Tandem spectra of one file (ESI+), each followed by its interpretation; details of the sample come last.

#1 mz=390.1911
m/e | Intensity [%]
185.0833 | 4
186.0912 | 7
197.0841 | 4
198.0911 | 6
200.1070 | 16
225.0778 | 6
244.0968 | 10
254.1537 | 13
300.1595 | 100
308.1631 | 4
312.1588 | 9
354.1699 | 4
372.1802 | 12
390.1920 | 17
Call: Likely formula C21H27NO6 ([M+H]+, ion C21H28NO6+). Confidence 0.77. Eluted at 4.3 min.
Assigned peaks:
- 390.1920 C21H28NO6+ (precursor)
- 300.1595 C18H22NO3+ loss of C3H6O3
- 254.1537 C17H20NO+ loss of C4H8O5
- 244.0968 C14H14NO3+ loss of C7H14O3
- 200.1070 C13H14NO+ loss of C8H14O5
- 198.0911 C13H12NO+ loss of C8H16O5
- 186.0912 C12H12NO+

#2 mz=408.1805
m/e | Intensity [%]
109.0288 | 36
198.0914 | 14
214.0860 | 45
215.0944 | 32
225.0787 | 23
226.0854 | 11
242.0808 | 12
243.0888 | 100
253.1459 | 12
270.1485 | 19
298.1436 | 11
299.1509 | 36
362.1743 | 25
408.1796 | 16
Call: Likely formula C24H25NO5 ([M+H]+, ion C24H26NO5+). Confidence 0.86. Eluted at 4.3 min.
Assigned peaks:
- 408.1796 C24H26NO5+ (precursor)
- 298.1436 C18H20NO3+ loss of C6H6O2
- 253.1459 C17H19NO+•
- 243.0888 C14H13NO3+•
- 242.0808 C14H12NO3+ loss of C10H14O2
- 225.0787 C14H11NO2+•
- 215.0944 C13H13NO2+•
- 214.0860 C13H12NO2+ loss of C11H14O3
- 198.0914 C13H12NO+
- 109.0288 C6H5O2+

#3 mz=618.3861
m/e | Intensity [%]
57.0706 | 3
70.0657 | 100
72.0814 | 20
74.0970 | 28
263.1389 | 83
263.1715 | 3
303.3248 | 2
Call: Small ions: 74.0970 C4H12N+, 72.0814 C4H10N+, 70.0657 C4H8N+. Commonly read as 70.0657 (proline immonium), though other structures fit. No confident formula. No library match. Eluted at 4.3 min.

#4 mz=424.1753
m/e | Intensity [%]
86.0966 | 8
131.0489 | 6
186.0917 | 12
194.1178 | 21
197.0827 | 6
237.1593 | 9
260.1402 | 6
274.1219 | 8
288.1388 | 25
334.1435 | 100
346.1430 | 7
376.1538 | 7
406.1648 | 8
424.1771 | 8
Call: Likely formula C24H25NO6 ([M+H]+, ion C24H26NO6+). Eluted at 4.3 min.

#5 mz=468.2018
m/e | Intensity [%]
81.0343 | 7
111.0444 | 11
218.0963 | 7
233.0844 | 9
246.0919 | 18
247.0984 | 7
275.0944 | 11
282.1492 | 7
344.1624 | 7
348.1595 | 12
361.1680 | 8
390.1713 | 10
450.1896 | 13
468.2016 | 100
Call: Ion formula probably C26H30NO7+. Confidence 0.56. Eluted at 4.4 min.
Assigned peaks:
- 468.2016 C26H30NO7+ (precursor)
- 390.1713 C24H24NO4+ loss of C2H6O3
- 361.1680 C23H23NO3+•
- 348.1595 C22H22NO3+ loss of C4H8O4
- 344.1624 C20H24O5+•
- 282.1492 C18H20NO2+ loss of C8H10O5
- 275.0944 C18H13NO2+•
- 246.0919 C17H12NO+
- 233.0844 C16H11NO+•
- 218.0963 C16H12N+
- 111.0444 C6H7O2+
- 81.0343 C5H5O+

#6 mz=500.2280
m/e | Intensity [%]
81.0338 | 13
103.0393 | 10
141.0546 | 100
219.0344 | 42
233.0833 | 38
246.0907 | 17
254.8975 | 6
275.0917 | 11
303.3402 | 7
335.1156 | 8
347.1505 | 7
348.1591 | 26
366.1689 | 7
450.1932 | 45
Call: Small ions: 141.0546 C7H9O3+, 103.0393 C4H7O3+, 81.0338 C5H5O+. No confident formula. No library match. Eluted at 4.4 min.

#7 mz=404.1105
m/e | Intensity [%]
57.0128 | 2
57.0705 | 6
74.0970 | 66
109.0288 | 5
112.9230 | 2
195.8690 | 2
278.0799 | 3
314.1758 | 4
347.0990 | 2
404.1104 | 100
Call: Ion formula probably C21H19NNaO6+. Another ion of the same compound would help confirm this. Eluted at 4.4 min.

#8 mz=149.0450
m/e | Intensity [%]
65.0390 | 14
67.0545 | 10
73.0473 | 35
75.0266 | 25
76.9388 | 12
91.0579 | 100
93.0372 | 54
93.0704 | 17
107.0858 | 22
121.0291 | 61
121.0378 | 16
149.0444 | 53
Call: No confident formula. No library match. Eluted at 4.4 min.

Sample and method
Listed for the study as a whole: Botrytis cinerea, Bacillus subtilis
Acquired on: Q Exactive HF
Run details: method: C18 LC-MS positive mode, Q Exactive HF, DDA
Dataset: Botrytis-Bacillus - Interaction
MassIVE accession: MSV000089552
